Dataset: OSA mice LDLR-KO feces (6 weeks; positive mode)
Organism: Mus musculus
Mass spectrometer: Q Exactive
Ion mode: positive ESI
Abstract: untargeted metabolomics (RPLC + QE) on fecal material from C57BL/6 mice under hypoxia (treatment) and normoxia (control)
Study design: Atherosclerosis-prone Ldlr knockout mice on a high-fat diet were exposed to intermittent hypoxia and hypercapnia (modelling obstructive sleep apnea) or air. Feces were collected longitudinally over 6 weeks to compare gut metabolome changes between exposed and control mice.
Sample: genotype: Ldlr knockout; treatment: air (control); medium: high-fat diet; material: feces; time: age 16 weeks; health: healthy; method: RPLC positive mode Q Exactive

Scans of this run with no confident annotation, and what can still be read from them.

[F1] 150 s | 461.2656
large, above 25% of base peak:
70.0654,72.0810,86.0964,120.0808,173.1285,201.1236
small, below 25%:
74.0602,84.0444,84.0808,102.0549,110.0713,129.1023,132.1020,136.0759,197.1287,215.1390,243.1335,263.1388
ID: Ranked ion formulas (unconfirmed): C25H37N2O6+ 0.08. Fragments with one fitting formula: 120.0808 C8H10N+, 102.0549 C4H8NO2+, 86.0964 C5H12N+, 84.0808 C5H10N+, 84.0444 C4H6NO+, 74.0602 C3H8NO+, 72.0810 C4H10N+, 70.0654 C4H8N+.

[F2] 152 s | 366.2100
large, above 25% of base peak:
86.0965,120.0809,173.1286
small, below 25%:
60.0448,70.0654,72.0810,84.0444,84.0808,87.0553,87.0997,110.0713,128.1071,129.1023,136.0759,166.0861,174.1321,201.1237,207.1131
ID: Fragments with one fitting formula: 120.0809 C8H10N+, 87.0553 C3H7N2O+, 86.0965 C5H12N+, 84.0808 C5H10N+, 84.0444 C4H6NO+, 72.0810 C4H10N+, 70.0654 C4H8N+, 60.0448 C2H6NO+.

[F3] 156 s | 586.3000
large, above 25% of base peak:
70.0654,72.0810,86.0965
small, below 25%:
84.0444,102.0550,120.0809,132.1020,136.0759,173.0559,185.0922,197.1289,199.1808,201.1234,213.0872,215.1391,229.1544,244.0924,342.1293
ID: Fragments with one fitting formula: 120.0809 C8H10N+, 102.0550 C4H8NO2+, 86.0965 C5H12N+, 84.0444 C4H6NO+, 72.0810 C4H10N+, 70.0654 C4H8N+.

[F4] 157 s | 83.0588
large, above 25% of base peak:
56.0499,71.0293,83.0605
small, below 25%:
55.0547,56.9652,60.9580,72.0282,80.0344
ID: Unassigned.

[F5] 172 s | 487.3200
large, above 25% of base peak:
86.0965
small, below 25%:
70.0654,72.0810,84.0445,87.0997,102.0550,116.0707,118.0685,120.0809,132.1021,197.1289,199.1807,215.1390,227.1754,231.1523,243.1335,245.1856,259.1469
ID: Ranked ion formulas (unconfirmed): C25H47N2O5S+ 0.20. Fragments with one fitting formula: 120.0809 C8H10N+, 116.0707 C5H10NO2+, 86.0965 C5H12N+, 84.0445 C4H6NO+, 72.0810 C4H10N+, 70.0654 C4H8N+.

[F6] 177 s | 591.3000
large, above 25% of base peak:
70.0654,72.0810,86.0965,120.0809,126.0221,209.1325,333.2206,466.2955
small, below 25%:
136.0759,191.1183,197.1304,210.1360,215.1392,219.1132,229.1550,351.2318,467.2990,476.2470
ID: Fragments with one fitting formula: 120.0809 C8H10N+, 86.0965 C5H12N+, 72.0810 C4H10N+, 70.0654 C4H8N+.

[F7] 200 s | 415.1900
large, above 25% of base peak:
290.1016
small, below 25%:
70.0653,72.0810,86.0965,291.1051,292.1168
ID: Fragments with one fitting formula: 86.0965 C5H12N+, 72.0810 C4H10N+, 70.0653 C4H8N+.

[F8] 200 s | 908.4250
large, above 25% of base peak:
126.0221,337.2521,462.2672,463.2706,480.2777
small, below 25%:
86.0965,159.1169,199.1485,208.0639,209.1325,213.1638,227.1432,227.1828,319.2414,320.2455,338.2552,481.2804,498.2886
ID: Fragments with one fitting formula: 159.1169 C12H15+, 86.0965 C5H12N+.

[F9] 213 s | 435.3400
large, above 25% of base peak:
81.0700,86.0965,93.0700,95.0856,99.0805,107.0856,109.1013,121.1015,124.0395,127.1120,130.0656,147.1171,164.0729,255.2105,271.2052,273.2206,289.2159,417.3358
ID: Fragments with one fitting formula: 147.1171 C11H15+, 130.0656 C9H8N+, 121.1015 C9H13+, 109.1013 C8H13+, 107.0856 C8H11+, 95.0856 C7H11+, 93.0700 C7H9+, 86.0965 C5H12N+, 81.0700 C6H9+.

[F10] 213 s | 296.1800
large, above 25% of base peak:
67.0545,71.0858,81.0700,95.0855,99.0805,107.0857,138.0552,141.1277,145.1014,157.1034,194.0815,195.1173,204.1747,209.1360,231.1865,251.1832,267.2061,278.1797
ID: Fragments with one fitting formula: 145.1014 C11H13+, 107.0857 C8H11+, 95.0855 C7H11+, 81.0700 C6H9+, 71.0858 C5H11+, 67.0545 C5H7+.

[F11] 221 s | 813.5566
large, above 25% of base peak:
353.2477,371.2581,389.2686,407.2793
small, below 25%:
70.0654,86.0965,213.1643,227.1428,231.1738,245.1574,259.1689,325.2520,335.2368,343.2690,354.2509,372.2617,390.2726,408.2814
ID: Fragments with one fitting formula: 86.0965 C5H12N+, 70.0654 C4H8N+.

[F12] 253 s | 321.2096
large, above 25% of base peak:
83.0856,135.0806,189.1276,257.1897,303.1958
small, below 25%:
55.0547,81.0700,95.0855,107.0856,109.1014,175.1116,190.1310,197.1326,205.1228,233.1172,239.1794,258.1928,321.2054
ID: Fragments with one fitting formula: 109.1014 C8H13+, 107.0856 C8H11+, 95.0855 C7H11+, 83.0856 C6H11+, 81.0700 C6H9+, 55.0547 C4H7+.

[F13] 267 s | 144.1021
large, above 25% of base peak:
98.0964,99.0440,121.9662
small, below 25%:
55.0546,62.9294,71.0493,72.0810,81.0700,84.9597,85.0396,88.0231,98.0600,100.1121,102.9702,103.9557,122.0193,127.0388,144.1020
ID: Ion formula C7H14NO2+; adduct and structure open. Much of the strong signal is not assigned to this ion.

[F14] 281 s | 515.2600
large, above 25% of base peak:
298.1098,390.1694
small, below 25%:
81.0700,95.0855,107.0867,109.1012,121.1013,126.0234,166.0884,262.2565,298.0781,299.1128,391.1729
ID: Fragments with one fitting formula: 121.1013 C9H13+, 95.0855 C7H11+, 81.0700 C6H9+.

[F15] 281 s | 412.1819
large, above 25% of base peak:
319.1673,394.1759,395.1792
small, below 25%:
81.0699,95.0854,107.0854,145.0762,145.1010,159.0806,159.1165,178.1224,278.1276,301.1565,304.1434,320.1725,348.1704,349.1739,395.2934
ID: C22H26N3O5+; most likely C22H25N3O5 as [M+H]+. No structure assigned. Estimated probability 0.73.
Fragment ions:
- 394.1759 C22H24N3O4+ (loss of H2O)
- 348.1704 C21H22N3O2+ (loss of CH2O2 + H2O)
- 319.1673 C17H23N2O4+ (loss of C5H3NO)
- 304.1434 C19H18N3O+
- 301.1565 C17H21N2O3+
- 278.1276 C17H16N3O+
- 178.1224 C11H16NO+
- 159.1165 C12H15+
- 159.0806 C11H11O+
- 145.1010 C11H13+
- 145.0762 C9H9N2+
- 107.0854 C8H11+
- 95.0854 C7H11+
- 81.0699 C6H9+

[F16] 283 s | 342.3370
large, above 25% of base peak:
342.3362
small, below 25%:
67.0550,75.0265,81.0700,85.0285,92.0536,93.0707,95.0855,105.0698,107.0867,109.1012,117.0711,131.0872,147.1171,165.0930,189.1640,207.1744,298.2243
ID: Ion formula probably C21H44NO2+.

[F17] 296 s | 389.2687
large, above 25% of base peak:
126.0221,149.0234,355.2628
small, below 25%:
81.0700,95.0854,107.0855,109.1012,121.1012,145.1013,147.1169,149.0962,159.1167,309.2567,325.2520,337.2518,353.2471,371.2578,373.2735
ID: Ion formula C24H37O4+; adduct and structure open. Estimated probability 1.00.
Ranked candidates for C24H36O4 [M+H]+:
- 3,12-Diketocholanic acid, CC(CCC(=O)O)C1CCC2C3CCC4CC(=O)CCC4(C)C3CC(=O)C12C, p=24%
- CC(CCC(=O)O)C1CCC2C3CCC4CCC(=O)C(=O)C4(C)C3CCC12C, p=4%
- 3beta-Hydroxy-19-oxochol-5-en-24-oic Acid, CC(CCC(=O)O)C1CCC2C3CC=C4CC(O)CCC4(C=O)C3CCC12C, p=4%
- none of these, p=68%
Fragment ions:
- 371.2578 C24H35O3+ (loss of H2O)
- 353.2471 C24H33O2+ (loss of 2 H2O)
- 325.2520 C23H33O+ (loss of CH2O2 + H2O)
- 309.2567 C23H33+ (loss of CH4O4)
- 159.1167 C12H15+
- 149.0962 C10H13O+
- 149.0234 C8H5O3+
- 147.1169 C11H15+
- 145.1013 C11H13+
- 121.1012 C9H13+
- 109.1012 C8H13+
- 107.0855 C8H11+
- 95.0854 C7H11+
- 81.0700 C6H9+

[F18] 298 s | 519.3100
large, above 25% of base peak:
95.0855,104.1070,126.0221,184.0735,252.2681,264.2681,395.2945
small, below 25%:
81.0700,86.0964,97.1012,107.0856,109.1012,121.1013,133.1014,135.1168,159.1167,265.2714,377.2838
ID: Fragments with one fitting formula: 159.1167 C12H15+, 135.1168 C10H15+, 133.1014 C10H13+, 121.1013 C9H13+, 109.1012 C8H13+, 107.0856 C8H11+, 104.1070 C5H14NO+, 97.1012 C7H13+, 95.0855 C7H11+, 86.0964 C5H12N+, 81.0700 C6H9+.

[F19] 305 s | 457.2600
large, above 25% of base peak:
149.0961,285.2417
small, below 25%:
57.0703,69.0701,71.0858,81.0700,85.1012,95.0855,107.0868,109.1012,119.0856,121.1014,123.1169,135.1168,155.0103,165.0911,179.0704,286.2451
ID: Tentatively the lipid LPG 14:0 (C20H41O9P, [M+H]+). Estimated probability 0.58.
Fragment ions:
- 285.2417 C17H33O3+
- 179.0704 C10H11O3+
- 165.0911 C10H13O2+
- 155.0103 C3H8O5P+
- 149.0961 C10H13O+
- 135.1168 C10H15+
- 123.1169 C9H15+
- 121.1014 C9H13+
- 119.0856 C9H11+
- 109.1012 C8H13+
- 107.0868 C8H11+
- 95.0855 C7H11+
- 85.1012 C6H13+
- 81.0700 C6H9+
- 71.0858 C5H11+
- 69.0701 C5H9+
- 57.0703 C4H9+

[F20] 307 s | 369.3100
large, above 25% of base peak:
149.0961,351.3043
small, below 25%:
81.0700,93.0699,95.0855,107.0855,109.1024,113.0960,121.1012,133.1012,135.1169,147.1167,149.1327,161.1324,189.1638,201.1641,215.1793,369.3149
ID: Ranked ion formulas (unconfirmed): C21H41N2O3+ 0.41. Fragments with one fitting formula: 161.1324 C12H17+, 149.1327 C11H17+, 147.1167 C11H15+, 135.1169 C10H15+, 133.1012 C10H13+, 121.1012 C9H13+, 109.1024 C8H13+, 107.0855 C8H11+, 95.0855 C7H11+, 93.0699 C7H9+, 81.0700 C6H9+.

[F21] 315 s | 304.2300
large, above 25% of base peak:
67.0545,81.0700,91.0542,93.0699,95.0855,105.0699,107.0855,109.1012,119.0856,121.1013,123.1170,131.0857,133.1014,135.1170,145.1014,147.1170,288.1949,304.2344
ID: Ranked ion formulas (unconfirmed): C16H34NO2S+ 0.22. Fragments with one fitting formula: 95.0855 C7H11+, 93.0699 C7H9+, 91.0542 C7H7+, 81.0700 C6H9+, 67.0545 C5H7+.

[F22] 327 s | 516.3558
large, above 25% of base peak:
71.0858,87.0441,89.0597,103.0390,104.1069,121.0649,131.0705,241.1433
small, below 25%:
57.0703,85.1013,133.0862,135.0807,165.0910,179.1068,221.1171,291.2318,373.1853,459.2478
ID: Ion formula probably C27H50NO8+. Estimated probability 0.78.
Fragment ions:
- 373.1853 C18H29O8+
- 291.2318 C19H31O2+
- 241.1433 C13H21O4+
- 221.1171 C13H17O3+
- 179.1068 C11H15O2+
- 165.0910 C10H13O2+
- 135.0807 C9H11O+
- 131.0705 C6H11O3+
- 121.0649 C8H9O+
- 103.0390 C4H7O3+
- 87.0441 C4H7O2+
- 85.1013 C6H13+
- 71.0858 C5H11+
- 57.0703 C4H9+

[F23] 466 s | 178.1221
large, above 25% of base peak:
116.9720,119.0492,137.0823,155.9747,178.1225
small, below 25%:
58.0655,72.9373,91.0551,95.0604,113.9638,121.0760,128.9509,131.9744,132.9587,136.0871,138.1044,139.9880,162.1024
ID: Ion formula probably C11H16NO+.
